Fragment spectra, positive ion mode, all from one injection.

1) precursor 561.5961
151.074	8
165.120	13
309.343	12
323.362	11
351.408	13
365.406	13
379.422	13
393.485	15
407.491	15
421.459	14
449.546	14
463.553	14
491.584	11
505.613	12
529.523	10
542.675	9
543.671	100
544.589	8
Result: Tentative composition C39H77O+. This ion alone may not settle the call. Retention 4069 s.

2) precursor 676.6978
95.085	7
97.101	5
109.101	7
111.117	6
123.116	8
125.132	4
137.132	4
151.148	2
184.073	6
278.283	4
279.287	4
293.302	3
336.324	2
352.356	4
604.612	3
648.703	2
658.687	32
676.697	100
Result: Precursor loses H2O to 658.687. Ranked ion formulas (unconfirmed): C45H90NO2+ (86% of fragment height). If C45H90NO2+: fragments: 658.687 C45H88NO+, 648.703 C44H90NO+, 352.356 C23H46NO+, 336.324 C22H42NO+, 278.283 C19H36N+, 151.148 C11H19+, 137.132 C10H17+, 125.132 C9H17+, 123.116 C9H15+, 111.117 C8H15+, 109.101 C8H13+, 97.101 C7H13+, 95.085 C7H11+. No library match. Retention 4069 s.

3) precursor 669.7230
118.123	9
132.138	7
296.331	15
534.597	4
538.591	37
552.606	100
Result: Reads as inorganic or metal-containing ion. This scan alone may not settle the call. Retention 4078 s.

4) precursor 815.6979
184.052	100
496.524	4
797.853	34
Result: A weak lead: SM 42:1;O2, C47H95N2O6P, [M+H]+. This scan alone may not settle the call. Retention 4082 s.

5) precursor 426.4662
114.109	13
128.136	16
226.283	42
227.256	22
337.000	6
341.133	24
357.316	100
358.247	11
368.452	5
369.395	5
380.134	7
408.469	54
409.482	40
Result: Ion formula C28H60NO+; adduct and structure open. This scan alone may not settle the call. Some main peaks are unassigned, so the spectrum may be mixed. Retention 4084 s.

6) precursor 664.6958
95.085	80	C7H11+
96.089	15
97.101	53	C7H13+
109.101	69	C8H13+
111.117	32	C8H15+
123.117	50	C9H15+
130.086	30	C6H12NO2+
137.132	16	C10H17+
184.073	19
308.294	16	C20H38NO+
324.326	17	C21H42NO+
352.392	42	C24H50N+
495.264	39
496.267	84
551.326	23
552.331	100
608.392	75
646.683	41	C44H88NO+ loss of H2O
Result: Likely formula C44H89NO2 ([M+H]+, ion C44H90NO2+). This scan alone may not settle the call. Retention 4086 s.

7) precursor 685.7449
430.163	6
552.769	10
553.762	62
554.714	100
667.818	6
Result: Reads as inorganic or metal-containing ion. This scan alone may not settle the call. Retention 4093 s.

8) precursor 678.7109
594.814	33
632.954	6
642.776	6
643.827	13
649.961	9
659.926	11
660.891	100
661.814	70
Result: Reads as inorganic or metal-containing ion. This scan alone may not settle the call. Retention 4093 s.

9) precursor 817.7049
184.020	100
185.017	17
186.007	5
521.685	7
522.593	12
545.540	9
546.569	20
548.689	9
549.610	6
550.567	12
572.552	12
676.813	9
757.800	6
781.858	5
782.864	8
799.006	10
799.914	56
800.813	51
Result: Tentative composition C47H96N2O6P+. What was isolated is the M+2 isotope of that ion. Retention 4097 s.

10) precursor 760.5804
184.014	100	C7H7NO3P+
741.872	12
742.872	17
Result: Tentative composition C42H83NO8P+. This scan alone may not settle the call. Retention 4102 s.

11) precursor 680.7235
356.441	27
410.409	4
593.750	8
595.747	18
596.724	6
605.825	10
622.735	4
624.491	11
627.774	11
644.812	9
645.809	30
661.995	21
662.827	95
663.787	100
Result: Reads as inorganic or metal-containing ion. This scan alone may not settle the call. Retention 4104 s.

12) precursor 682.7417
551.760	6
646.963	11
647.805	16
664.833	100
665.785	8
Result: Reads as inorganic or metal-containing ion. This scan alone may not settle the call. Retention 4105 s.

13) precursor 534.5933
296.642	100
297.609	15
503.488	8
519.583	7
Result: Tentative composition C37H76N+. This scan alone may not settle the call. Retention 4109 s.

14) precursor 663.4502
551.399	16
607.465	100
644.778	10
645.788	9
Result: Likely formula C42H63O4P ([M+H]+, ion C42H64O4P+). This scan alone may not settle the call. Retention 4112 s.
Candidates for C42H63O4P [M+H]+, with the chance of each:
- Tris(2,4-di-tert-butylphenyl)phosphate, CC(C)(C)c1ccc(OP(=O)(Oc2ccc(C(C)(C)C)cc2C(C)(C)C)Oc2ccc(C(C)(C)C)cc2C(C)(C)C)c(C(C)(C)C)c1 (0.35)
- tris(2,6-ditert-butylphenyl) phosphate, CC(C)(C)c1cccc(C(C)(C)C)c1OP(=O)(Oc1c(C(C)(C)C)cccc1C(C)(C)C)Oc1c(C(C)(C)C)cccc1C(C)(C)C (0.03)
- none of these (0.62)

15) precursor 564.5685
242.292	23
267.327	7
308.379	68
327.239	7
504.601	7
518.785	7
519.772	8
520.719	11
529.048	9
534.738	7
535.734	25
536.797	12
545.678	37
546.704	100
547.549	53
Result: Ion formula C37H74NO2+; adduct and structure open. This scan alone may not settle the call. Retention 4115 s.

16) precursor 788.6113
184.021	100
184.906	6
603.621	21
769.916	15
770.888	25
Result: Tentative composition C44H87NO8P+. This scan alone may not settle the call. Retention 4117 s.

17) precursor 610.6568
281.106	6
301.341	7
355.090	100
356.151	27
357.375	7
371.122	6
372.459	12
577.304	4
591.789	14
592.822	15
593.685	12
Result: Reads as siloxane background ion. This scan alone may not settle the call. Retention 4125 s.

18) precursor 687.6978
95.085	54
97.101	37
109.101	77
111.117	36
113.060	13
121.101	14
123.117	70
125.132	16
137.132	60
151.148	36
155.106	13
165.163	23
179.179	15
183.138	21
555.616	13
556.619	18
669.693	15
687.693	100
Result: Fragments with one fitting formula: 125.132 C9H17+, 111.117 C8H15+, 97.101 C7H13+. Ranked ion formulas (unconfirmed): C47H91O2+ (92% of fragment height). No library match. Retention 4127 s.

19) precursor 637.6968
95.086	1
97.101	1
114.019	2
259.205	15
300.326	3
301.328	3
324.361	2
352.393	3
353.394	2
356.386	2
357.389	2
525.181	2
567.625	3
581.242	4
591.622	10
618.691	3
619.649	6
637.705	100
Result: Fragments with one fitting formula: 114.019 C4H4NO3+, 97.101 C7H13+, 95.086 C7H11+. No formula scored well. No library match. Retention 4130 s.

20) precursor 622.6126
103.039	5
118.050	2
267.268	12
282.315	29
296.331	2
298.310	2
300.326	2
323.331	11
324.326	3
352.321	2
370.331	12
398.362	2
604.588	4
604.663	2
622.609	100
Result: Fragments with one fitting formula: 118.050 C4H8NO3+, 103.039 C4H7O3+. Ranked ion formulas (unconfirmed): C40H80NO3+ (88% of fragment height). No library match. Retention 4132 s.

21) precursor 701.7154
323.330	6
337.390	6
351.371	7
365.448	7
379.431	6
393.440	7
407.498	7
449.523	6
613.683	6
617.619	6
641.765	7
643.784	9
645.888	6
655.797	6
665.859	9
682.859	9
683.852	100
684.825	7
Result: Tentative composition C48H93O2+. This ion alone may not settle the call. Retention 4141 s.

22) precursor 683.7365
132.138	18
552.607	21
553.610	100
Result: Reads as inorganic or metal-containing ion. This scan alone may not settle the call. Retention 4142 s.

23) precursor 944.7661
311.377	5
313.322	11
597.636	20	C43H81+
599.640	77
601.661	7	C43H85+
621.643	5
623.676	29
625.651	100	C41H85O3+
627.684	5	C45H87+
645.611	7	C43H81O3+
649.639	5
671.668	20	C46H87O2+
673.752	6
885.834	9
909.964	7
926.160	7
927.064	13
927.922	100
Result: Tentative composition C61H102NO6+. Retention 4144 s.

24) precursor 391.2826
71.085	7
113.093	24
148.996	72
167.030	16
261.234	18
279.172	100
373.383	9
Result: Tentative composition C24H39O4+. This scan alone may not settle the call. Some main peaks are unassigned, so the spectrum may be mixed. Retention 4146 s.

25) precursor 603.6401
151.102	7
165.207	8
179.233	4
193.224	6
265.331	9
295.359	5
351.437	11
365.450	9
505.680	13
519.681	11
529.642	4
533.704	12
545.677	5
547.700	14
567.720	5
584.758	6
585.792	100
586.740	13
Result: Tentative composition C42H83O+. This scan alone may not settle the call. Retention 4148 s.

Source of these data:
Species: Homo sapiens
Mass spectrometer: LTQ Orbitrap Velos
This injection: treatment: mock infection (control); method: lipidomics LC-MS/MS, HSST3 column, positive mode; time: 24 h; material: primary lung fibroblasts
Title: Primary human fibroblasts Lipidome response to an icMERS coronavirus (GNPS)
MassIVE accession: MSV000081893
